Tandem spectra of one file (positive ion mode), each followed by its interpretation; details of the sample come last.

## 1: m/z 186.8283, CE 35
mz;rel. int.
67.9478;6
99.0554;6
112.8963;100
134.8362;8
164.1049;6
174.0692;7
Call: Reads as inorganic or metal-containing ion. Confidence 0.65. Retention time: 0.2 min.

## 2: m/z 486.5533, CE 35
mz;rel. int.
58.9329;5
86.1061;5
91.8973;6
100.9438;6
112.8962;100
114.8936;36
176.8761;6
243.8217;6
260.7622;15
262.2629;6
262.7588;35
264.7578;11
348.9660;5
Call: Reads as inorganic or metal-containing ion. Confidence 0.80. Retention time: 0.2 min.

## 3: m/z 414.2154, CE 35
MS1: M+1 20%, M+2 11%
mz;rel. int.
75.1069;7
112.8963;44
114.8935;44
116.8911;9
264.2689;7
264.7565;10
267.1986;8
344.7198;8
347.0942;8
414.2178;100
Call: Tentative composition C21H33KN3O3+. This ion alone may not settle the call. Retention time: 0.2 min.

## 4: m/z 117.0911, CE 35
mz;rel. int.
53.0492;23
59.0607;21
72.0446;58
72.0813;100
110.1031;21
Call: Likely formula C6H12O2 ([M+H]+, ion C6H13O2+). Much of the strong signal is not assigned to this ion. The spectrum may be mixed. Retention time: 0.2 min.

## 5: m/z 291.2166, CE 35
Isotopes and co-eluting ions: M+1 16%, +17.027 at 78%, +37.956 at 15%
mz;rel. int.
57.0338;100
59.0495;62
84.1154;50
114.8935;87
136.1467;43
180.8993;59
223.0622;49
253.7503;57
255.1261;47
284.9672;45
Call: Tentative composition C15H31O5+. Much of the strong signal is not assigned to this ion. Retention time: 0.3 min.

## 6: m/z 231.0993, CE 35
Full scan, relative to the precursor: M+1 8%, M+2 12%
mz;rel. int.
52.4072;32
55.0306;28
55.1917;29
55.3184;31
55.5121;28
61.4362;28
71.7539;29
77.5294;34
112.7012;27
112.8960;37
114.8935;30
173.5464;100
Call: Tentative composition C9H20KO4+. This ion alone may not settle the call. Much of the strong signal is not assigned to this ion. Retention time: 0.2 min.

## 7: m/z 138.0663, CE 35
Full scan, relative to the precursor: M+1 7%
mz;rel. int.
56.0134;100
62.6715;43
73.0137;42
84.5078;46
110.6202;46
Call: The ion is C6H8N3O+. A better scan would help confirm this. Much of the strong signal is not assigned to this ion. Retention time: 0.2 min.

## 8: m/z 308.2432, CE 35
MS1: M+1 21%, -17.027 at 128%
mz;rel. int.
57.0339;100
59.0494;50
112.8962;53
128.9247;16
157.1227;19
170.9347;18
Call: Tentative composition C15H34NO5+. Confidence 0.61. Retention time: 0.3 min.
Peak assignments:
- 57.0339: C3H5O+
- 59.0494: C3H7O+
- 157.1227: C9H17O2+
Possible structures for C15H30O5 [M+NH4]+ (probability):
- C=CCOCC(C)OCC(C)OCC(C)OCC(C)O, p=0.13
- CCCCCC(=O)OCC(C)OCC(C)OCC(C)O (in silico), p=0.07
- other, p=0.80

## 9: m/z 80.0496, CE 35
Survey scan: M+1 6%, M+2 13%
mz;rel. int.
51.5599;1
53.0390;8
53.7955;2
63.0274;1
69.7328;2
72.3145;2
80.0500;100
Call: The ion is C5H6N+. A better scan would help confirm this. Retention time: 0.2 min.

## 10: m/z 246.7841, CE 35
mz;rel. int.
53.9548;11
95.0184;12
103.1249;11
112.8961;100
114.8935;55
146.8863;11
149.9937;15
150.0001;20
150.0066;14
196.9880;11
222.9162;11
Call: Reads as inorganic or metal-containing ion. Confidence 0.80. Retention time: 0.3 min.

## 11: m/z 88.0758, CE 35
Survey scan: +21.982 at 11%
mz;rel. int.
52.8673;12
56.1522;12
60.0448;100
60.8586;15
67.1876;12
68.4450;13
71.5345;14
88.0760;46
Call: Likely formula C4H9NO ([M+H]+, ion C4H10NO+). A better scan would help confirm this. Confidence 0.90. Retention time: 0.3 min.
Peak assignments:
- 60.0448: C2H6NO+
- 88.0760: C4H10NO+ (precursor)
Possible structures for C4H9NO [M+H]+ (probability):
- N-ethylacetamide, CCNC(C)=O, p=0.14
- other, p=0.86

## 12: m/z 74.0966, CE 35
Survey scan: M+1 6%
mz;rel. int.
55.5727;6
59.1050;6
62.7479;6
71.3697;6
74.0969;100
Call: Tentative composition C4H12N+. May be an in-source fragment. Retention time: 0.3 min.

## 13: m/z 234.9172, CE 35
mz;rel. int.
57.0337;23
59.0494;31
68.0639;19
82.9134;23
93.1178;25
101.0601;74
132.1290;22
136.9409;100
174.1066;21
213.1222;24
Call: Losses from the precursor: H3PO4 to 136.9409. The spectrum may be mixed. Retention time: 0.2 min.

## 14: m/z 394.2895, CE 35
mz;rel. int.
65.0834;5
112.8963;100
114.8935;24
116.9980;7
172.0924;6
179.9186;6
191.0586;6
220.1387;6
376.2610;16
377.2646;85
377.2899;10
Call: Tentative composition C21H37N4O3+. What was isolated is the M+1 isotope of that ion. The spectrum may be mixed. Retention time: 0.2 min.

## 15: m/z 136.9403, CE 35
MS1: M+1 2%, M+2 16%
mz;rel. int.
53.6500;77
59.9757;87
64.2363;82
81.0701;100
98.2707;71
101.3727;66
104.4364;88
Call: Reads as inorganic or metal-containing ion. A better scan would help confirm this. Confidence 0.78. Retention time: 0.3 min.

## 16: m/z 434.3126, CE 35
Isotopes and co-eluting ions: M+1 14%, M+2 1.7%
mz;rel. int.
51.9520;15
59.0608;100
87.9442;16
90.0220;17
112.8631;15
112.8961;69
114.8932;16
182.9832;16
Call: Tentative composition C23H40N5O3+. This ion alone may not settle the call. Much of the strong signal is not assigned to this ion. Retention time: 0.2 min.

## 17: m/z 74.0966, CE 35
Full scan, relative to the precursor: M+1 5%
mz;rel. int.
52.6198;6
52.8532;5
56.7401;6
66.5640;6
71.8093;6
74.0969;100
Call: Tentative composition C4H12N+. May be an in-source fragment. Retention time: 0.2 min.

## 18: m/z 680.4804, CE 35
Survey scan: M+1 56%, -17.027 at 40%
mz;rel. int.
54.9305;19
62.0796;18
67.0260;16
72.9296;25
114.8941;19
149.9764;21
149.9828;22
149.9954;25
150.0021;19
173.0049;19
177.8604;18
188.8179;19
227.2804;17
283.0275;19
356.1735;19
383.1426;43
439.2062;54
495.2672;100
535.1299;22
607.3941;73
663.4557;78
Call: Tentative composition C42H67NO4P+. Confidence 0.69. Retention time: 0.3 min.
Peak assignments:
- 383.1426: C22H24O4P+
- 439.2062: C26H32O4P+
- 495.2672: C30H40O4P+
- 607.3941: C38H56O4P+
- 663.4557: C42H64O4P+

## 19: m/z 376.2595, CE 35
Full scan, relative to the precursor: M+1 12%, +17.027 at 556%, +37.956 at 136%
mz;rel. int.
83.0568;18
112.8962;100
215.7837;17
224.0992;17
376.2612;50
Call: Tentative composition C21H34N3O3+. This ion alone may not settle the call. Much of the strong signal is not assigned to this ion. Retention time: 0.2 min.

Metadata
Sample origin: Vibrio cholerae
MS platform: Thermo Fusion Orbitrap
Study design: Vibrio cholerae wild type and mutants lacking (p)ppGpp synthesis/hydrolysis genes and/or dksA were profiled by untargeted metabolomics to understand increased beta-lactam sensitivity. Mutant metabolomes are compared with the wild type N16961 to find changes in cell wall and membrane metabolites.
Method: hilic pos
Strain: N16961 background
Material: bacterial cells
This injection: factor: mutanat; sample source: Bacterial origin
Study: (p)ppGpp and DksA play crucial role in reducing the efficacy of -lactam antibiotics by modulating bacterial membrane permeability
